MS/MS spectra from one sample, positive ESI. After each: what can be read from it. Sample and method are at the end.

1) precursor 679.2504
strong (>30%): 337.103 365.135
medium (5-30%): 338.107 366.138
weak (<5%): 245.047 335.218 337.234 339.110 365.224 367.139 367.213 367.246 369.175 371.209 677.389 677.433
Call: Ion C38H40NaO10+, likely [2M+Na]+ of C19H20O5; structure open. This ion alone may not settle the call. RT = 377 s

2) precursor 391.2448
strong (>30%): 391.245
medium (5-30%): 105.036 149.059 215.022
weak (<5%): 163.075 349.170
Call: Best ion formula, uncertain: C21H36NaO5+. This ion alone may not settle the call. RT = 379 s

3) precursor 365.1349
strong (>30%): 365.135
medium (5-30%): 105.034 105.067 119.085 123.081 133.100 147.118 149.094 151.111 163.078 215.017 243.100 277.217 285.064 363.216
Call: Ion C20H22NaO5+, likely [M+Na]+ of C20H22O5; structure open. This scan alone may not settle the call. RT = 380 s.
Peak assignments: 365.135 = precursor | 151.111 = C10H15O+ | 147.118 = C11H15+ | 123.081 = C8H11O+ | 119.085 = C9H11+ | 105.034 = C7H5O+
Chance of each structure for C20H22O5 [M+Na]+: Di(propylene glycol) dibenzoate, CC(COCC(C)OC(=O)c1ccccc1)OC(=O)c1ccccc1 0.20 | 2-(2-benzoyloxypropoxy)propyl benzoate, CC(COC(=O)c1ccccc1)OCC(C)OC(=O)c1ccccc1 0.11 | 3-(3-benzoyloxypropoxy)propyl benzoate, O=C(OCCCOCCCOC(=O)c1ccccc1)c1ccccc1 0.08 | not listed 0.61

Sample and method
Organism: Homo sapiens
Mass spectrometer: maXis
Preparation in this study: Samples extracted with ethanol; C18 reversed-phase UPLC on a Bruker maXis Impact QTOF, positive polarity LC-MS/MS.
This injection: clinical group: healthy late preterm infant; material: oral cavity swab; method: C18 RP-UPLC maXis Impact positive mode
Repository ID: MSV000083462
